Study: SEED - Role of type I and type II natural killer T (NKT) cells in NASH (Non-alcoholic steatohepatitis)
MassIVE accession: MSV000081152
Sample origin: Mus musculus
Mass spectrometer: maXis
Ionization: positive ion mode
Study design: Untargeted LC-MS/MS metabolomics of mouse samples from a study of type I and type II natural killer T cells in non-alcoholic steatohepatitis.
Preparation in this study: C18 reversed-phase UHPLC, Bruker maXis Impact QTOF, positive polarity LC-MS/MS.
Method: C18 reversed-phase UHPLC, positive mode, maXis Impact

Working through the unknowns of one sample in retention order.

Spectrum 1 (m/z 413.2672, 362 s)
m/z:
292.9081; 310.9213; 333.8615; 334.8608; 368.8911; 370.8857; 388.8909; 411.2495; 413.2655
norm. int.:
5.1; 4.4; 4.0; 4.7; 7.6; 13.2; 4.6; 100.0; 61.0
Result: Ion formula C24H38NaO4+; adduct and structure open. A better scan would help confirm this.

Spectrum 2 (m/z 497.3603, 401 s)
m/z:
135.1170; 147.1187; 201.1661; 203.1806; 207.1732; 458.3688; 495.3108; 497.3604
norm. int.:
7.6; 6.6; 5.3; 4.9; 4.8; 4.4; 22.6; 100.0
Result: Ion formula probably C30H50NaO4+. A better scan would help confirm this.

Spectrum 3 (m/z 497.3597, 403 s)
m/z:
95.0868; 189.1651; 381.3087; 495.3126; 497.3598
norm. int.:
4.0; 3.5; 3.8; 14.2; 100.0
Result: Ion formula probably C30H50NaO4+. A better scan would help confirm this.

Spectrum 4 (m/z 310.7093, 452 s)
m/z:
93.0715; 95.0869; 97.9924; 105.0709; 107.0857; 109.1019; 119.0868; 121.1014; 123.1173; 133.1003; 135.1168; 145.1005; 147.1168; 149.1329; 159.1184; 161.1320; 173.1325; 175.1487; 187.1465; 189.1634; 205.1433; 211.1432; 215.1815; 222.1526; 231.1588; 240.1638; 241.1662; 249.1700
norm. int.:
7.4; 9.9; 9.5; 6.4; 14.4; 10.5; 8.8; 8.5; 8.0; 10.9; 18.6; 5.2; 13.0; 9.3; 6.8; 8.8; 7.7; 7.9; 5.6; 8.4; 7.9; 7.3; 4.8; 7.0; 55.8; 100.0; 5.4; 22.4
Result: Fragments with one fitting formula: 109.1019 C8H13+, 107.0857 C8H11+.

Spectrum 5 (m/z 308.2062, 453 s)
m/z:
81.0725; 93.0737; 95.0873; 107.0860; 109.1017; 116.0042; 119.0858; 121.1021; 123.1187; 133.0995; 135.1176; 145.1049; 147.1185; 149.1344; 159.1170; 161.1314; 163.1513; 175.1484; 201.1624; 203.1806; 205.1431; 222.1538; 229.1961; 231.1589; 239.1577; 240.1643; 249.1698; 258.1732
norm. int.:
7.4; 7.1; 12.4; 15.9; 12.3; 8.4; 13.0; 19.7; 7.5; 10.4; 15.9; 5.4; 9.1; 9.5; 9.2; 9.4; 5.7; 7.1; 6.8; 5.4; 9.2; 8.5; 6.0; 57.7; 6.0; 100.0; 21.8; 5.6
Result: Fragments with one fitting formula: 159.1170 C12H15+, 135.1176 C10H15+, 121.1021 C9H13+, 119.0858 C9H11+, 109.1017 C8H13+, 107.0860 C8H11+.

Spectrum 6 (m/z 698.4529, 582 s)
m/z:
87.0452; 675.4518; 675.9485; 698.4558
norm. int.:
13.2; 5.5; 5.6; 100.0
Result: Reads as siloxane background ion. A better scan would help confirm this. Confidence 0.93.

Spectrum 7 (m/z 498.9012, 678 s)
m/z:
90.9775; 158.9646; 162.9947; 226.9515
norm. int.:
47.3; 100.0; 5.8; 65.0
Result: Probably not a sample metabolite as such: salt cluster ion, C7H3O10F6Na6+. Confidence 0.96.

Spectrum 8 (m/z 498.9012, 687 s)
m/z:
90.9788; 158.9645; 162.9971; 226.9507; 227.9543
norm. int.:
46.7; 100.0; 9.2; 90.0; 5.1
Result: Reads as inorganic or metal-containing ion. Confidence 0.80.

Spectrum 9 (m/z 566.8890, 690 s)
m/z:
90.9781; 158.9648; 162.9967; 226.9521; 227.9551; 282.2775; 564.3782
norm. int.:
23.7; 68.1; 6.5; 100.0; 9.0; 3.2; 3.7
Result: Reads as inorganic or metal-containing ion. Confidence 0.80.

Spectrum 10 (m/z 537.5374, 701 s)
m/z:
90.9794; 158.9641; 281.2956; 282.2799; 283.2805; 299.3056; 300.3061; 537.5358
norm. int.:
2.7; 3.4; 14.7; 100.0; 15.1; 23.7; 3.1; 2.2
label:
-; -; C18H37N2+; C18H36NO+; -; -; -; precursor
Result: Tentatively N-[2-(hexadecanoylamino)ethyl]hexadecanamide, CCCCCCCCCCCCCCCC(=O)NCCNC(=O)CCCCCCCCCCCCCCC or a related isomer (C34H68N2O2, [M+H]+). Class: Fatty Acyls. Confidence 0.68.
Possible structures for C34H68N2O2 [M+H]+ (probability): N-[2-(hexadecanoylamino)ethyl]hexadecanamide, CCCCCCCCCCCCCCCC(=O)NCCNC(=O)CCCCCCCCCCCCCCC 68% | not listed 32%

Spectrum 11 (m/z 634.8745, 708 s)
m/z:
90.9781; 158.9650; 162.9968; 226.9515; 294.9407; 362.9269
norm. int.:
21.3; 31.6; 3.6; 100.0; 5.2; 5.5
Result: Reads as inorganic or metal-containing ion. Confidence 0.80.

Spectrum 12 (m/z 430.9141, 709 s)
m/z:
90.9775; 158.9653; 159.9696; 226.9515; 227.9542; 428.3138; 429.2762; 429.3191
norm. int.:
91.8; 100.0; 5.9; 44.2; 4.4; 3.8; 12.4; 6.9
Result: Probably not a sample metabolite as such: salt cluster ion, C6H6O12Na7+. Confidence 0.84.

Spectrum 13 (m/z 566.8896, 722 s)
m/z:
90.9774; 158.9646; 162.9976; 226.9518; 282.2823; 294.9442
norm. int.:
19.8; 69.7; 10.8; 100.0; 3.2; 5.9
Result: Reads as inorganic or metal-containing ion. Confidence 0.80.

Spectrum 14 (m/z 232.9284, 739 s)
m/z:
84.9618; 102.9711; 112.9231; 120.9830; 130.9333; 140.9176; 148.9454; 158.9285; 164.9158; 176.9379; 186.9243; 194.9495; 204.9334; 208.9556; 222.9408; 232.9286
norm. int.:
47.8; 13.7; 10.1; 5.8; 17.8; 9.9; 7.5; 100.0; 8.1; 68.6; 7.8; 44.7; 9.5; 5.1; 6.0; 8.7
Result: Reads as inorganic or metal-containing ion. Confidence 0.80.

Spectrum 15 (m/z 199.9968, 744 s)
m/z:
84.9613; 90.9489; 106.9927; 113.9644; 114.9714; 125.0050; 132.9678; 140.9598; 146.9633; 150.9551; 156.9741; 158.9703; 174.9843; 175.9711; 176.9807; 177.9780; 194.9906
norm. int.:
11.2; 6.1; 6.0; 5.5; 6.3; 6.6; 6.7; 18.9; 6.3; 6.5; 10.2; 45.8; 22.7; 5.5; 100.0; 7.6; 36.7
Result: Reads as inorganic or metal-containing ion. Confidence 0.80.
